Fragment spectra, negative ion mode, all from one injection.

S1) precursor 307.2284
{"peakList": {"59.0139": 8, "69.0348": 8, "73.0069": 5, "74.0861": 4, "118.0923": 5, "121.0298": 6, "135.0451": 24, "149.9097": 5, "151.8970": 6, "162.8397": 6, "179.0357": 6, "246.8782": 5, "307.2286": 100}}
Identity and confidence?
Ion formula probably C19H31O3-. Energy setting: 27.5.
Annotated peaks: 59.0139 C2H3O2-; 69.0348 C4H5O-; 121.0298 C7H5O2-; 135.0451 C8H7O2-; 307.2286 precursor

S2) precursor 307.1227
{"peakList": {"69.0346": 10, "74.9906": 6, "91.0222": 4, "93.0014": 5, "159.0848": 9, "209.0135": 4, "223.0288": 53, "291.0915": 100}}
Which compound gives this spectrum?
Low-mass fragments fit 69.0346 C4H5O-. Ranked ion formulas (unconfirmed): C13H23O6S- (94% of fragment height). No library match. Energy setting: 27.5.

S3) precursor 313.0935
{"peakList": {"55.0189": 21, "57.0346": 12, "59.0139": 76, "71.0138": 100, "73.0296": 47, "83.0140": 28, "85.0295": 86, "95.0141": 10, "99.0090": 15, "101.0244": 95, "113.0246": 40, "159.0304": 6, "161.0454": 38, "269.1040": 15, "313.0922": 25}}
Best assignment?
C14H17O8-; most likely C14H18O8 as [M-H]-. No structure assigned. Energy setting: 27.5.
Annotated peaks: 55.0189 C3H3O-; 57.0346 C3H5O-; 59.0139 C2H3O2-; 71.0138 C3H3O2-; 73.0296 C3H5O2-; 83.0140 C4H3O2-; 85.0295 C4H5O2-; 95.0141 C5H3O2-; 99.0090 C4H3O3-; 101.0244 C4H5O3-; 113.0246 C5H5O3-; 159.0304 C6H7O5-; 161.0454 C6H9O5-; 269.1040 C13H17O6- (CO2 lost); 313.0922 precursor
Structure candidates, most likely first: Mandelic acid O-Glucopyranoside, O=C(O)C(OC1OC(CO)C(O)C(O)C1O)c1ccccc1 as [M-H]- 0.48; O=C(O)Cc1ccc(OC2OC(CO)C(O)C(O)C2O)cc1 as [M-H]- 0.04; OCC1OC2OC(c3ccccc3)OC2C(O)C1O as [M+HCOO]- 0.03; something else 0.45

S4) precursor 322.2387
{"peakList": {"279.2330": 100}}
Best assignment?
Ion formula probably C19H32NO3-. Energy setting: 27.5.
Annotated peaks: 279.2330 C18H31O2- (HNCO lost)

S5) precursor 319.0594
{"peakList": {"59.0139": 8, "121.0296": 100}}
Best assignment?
Low-mass fragments fit 59.0139 C2H3O2-. Ranked ion formulas (unconfirmed): C12H16O8P- (100% of fragment height). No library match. Energy setting: 27.5.

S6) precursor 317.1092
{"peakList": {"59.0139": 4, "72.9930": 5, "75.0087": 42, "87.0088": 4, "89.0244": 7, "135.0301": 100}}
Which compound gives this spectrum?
Low-mass fragments fit 89.0244 C3H5O3-, 75.0087 C2H3O3-, 72.9930 C2HO3-. Formula: undetermined. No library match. Energy setting: 27.5.

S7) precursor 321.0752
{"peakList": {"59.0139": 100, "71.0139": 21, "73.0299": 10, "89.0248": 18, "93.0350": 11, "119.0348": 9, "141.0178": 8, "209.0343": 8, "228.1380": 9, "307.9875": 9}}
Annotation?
Low-mass fragments fit 93.0350 C6H5O-, 89.0248 C3H5O3-, 73.0299 C3H5O2-, 71.0139 C3H3O2-, 59.0139 C2H3O2-. Possible markers: 89.0248 (lactate). Formula: undetermined. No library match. Energy setting: 27.5.

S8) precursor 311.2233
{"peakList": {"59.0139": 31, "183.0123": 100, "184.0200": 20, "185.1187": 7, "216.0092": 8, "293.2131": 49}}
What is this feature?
C18H31O4-; most likely C18H32O4 as [M-H]-. No structure assigned. Energy setting: 27.5.

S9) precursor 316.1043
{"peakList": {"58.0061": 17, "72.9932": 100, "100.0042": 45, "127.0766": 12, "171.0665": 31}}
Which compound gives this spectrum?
Ranked ion formulas (unconfirmed): C13H18NO8- (93% of fragment height). Under C13H18NO8-: assigned ions: 171.0665 C8H11O4-, 127.0766 C7H11O2-, 100.0042 C3H2NO3-, 72.9932 C2HO3-. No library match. Energy setting: 27.5.

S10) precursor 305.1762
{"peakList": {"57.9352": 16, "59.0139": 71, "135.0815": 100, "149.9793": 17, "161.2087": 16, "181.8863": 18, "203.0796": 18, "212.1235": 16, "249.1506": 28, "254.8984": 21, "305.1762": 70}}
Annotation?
C18H25O4-; most likely C18H26O4 as [M-H]-. No structure assigned. Energy setting: 27.5.
Annotated peaks: 59.0139 C2H3O2-; 135.0815 C9H11O-; 249.1506 C15H21O3- (C3H4O lost); 305.1762 precursor

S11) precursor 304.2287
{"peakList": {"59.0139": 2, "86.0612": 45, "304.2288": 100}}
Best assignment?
C19H30NO2-; most likely C19H31NO2 as [M-H]-. No structure assigned. Likely class: Benzene and substituted derivatives. Energy setting: 27.5.
Annotated peaks: 59.0139 C2H3O2-; 86.0612 C4H8NO-; 304.2288 precursor
Structure candidates for C19H31NO2 [M-H]-, most likely first: 3-(3,5-ditert-butyl-4-hydroxyphenyl)-N-ethylpropanamide, CCNC(=O)CCc1cc(C(C)(C)C)c(O)c(C(C)(C)C)c1 0.13; CN(C)C(=O)CCc1cc(C(C)(C)C)c(O)c(C(C)(C)C)c1 0.05; something else 0.82

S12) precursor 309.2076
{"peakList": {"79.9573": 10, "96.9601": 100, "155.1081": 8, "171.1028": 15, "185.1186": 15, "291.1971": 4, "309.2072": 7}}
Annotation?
Ion formula probably C18H29O4-. Energy setting: 27.5.

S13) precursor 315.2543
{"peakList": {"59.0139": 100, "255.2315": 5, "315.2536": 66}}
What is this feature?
C18H35O4-; most likely C18H36O4 as [M-H]-. No structure assigned. Energy setting: 27.5.
Annotated peaks: 59.0139 C2H3O2-; 315.2536 precursor

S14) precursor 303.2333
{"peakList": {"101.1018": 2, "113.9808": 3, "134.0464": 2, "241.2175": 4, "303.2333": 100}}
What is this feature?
C20H31O2-; most likely C20H32O2 as [M-H]-. No structure assigned. Energy setting: 27.5.

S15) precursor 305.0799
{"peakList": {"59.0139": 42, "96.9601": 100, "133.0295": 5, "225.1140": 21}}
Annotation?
Mass differences fit HPO3 to 225.1140. Low-mass fragments fit 59.0139 C2H3O2-. Formula: undetermined. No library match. Energy setting: 27.5.

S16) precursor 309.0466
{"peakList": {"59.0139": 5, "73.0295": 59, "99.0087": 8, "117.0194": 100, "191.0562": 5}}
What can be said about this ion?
C10H13O11-; most likely C10H14O11 as [M-H]-. No structure assigned. Energy setting: 27.5.
Annotated peaks: 59.0139 C2H3O2-; 73.0295 C3H5O2-; 99.0087 C4H3O3-; 117.0194 C4H5O4-; 191.0562 C7H11O6-

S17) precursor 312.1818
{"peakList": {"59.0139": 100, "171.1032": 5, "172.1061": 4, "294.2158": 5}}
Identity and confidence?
C16H26NO5-; most likely C16H27NO5 as [M-H]-. No structure assigned. Energy setting: 27.5.
Annotated peaks: 59.0139 C2H3O2-; 171.1032 C9H15O3-

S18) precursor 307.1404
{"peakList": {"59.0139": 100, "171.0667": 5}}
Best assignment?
Ranked ion formulas (unconfirmed): C13H23O8- (100% of fragment height). Under C13H23O8-: fragment formulas: 171.0667 C8H11O4-, 59.0139 C2H3O2-. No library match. Energy setting: 27.5.

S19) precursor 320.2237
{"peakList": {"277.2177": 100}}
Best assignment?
Mass differences fit HNCO to 277.2177. Ranked ion formulas (unconfirmed): C19H30NO3- (70% of fragment height). Top candidate: [M-H]- of C19H31NO3. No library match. Energy setting: 27.5.

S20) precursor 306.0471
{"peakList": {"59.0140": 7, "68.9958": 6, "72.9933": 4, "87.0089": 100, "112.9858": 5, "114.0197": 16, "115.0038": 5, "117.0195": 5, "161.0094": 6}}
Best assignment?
Ranked ion formulas (unconfirmed): C10H12NO10- (81% of fragment height). Top candidate: [M-H]- of C10H13NO10. Under C10H12NO10-: fragments: 161.0094 C5H5O6-, 117.0195 C4H5O4-, 115.0038 C4H3O4-, 114.0197 C4H4NO3-, 87.0089 C3H3O3-, 72.9933 C2HO3-, 59.0140 C2H3O2-. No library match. Energy setting: 27.5.

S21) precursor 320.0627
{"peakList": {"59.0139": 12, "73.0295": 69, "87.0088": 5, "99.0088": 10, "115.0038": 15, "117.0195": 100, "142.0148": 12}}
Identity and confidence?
Ranked ion formulas (unconfirmed): C11H14NO10- (88% of fragment height); C12H18NO5S2- (97% of fragment height). Top candidate: [M-H]- of C11H15NO10. Under C11H14NO10-: assigned ions: 142.0148 C5H4NO4-, 117.0195 C4H5O4-, 115.0038 C4H3O4-, 99.0088 C4H3O3-, 87.0088 C3H3O3-, 73.0295 C3H5O2-, 59.0139 C2H3O2-. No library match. Energy setting: 27.5.

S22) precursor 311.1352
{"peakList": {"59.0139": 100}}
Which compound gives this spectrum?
C12H23O9-; most likely C10H20O7 as [M+CH3COO]-. No structure assigned. Energy setting: 27.5.
Annotated peaks: 59.0139 C2H3O2-

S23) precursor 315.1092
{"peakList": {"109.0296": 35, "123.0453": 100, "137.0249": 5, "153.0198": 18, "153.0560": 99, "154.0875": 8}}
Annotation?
[M-H]- of C14H20O8; a weak lead is Cimidahurinine, OCCc1ccc(O)c(OC2OC(CO)C(O)C(O)C2O)c1 or something close to it. Energy setting: 27.5.
Annotated peaks: 109.0296 C6H5O2-; 123.0453 C7H7O2-; 137.0249 C7H5O3-; 153.0198 C7H5O4-; 153.0560 C8H9O3-
Structure candidates for C14H20O8 [M-H]-, most likely first: 2-Hydroxy-4-(2-hydroxyethyl)phenyl-beta-D-glucopyranoside, OCCc1ccc(OC2OC(CO)C(O)C(O)C2O)c(O)c1 0.10; Cimidahurinine, OCCc1ccc(O)c(OC2OC(CO)C(O)C(O)C2O)c1 0.05; something else 0.85

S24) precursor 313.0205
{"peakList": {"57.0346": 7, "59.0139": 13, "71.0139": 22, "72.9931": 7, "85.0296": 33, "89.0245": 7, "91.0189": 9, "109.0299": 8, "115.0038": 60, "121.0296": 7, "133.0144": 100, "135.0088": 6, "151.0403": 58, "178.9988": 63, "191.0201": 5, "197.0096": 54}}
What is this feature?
Ion formula probably C12H9O10-. Energy setting: 27.5.
Annotated peaks: 59.0139 C2H3O2-; 71.0139 C3H3O2-; 72.9931 C2HO3-; 85.0296 C4H5O2-; 109.0299 C6H5O2-; 115.0038 C4H3O4-; 121.0296 C7H5O2-; 133.0144 C4H5O5-; 151.0403 C8H7O3-; 197.0096 C8H5O6-

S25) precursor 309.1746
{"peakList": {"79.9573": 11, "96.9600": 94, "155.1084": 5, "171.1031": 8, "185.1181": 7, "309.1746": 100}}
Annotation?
Likely C12-ae1s (tentative), CCCCCCCCCCCCOCCOS(=O)(=O)O or a close isomer (C14H30O5S, [M-H]-). Likely class: Organic sulfuric acids and derivatives. Energy setting: 27.5.
Annotated peaks: 96.9600 HO4S-; 155.1084 C9H15O2-; 171.1031 C9H15O3-; 185.1181 C10H17O3-; 309.1746 precursor
Structure candidates for C14H30O5S [M-H]-, most likely first: C12-ae1s (tentative), CCCCCCCCCCCCOCCOS(=O)(=O)O 0.80; something else 0.20

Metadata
Source given for the study: Prunus persica
Acquired on: Q Exactive
Data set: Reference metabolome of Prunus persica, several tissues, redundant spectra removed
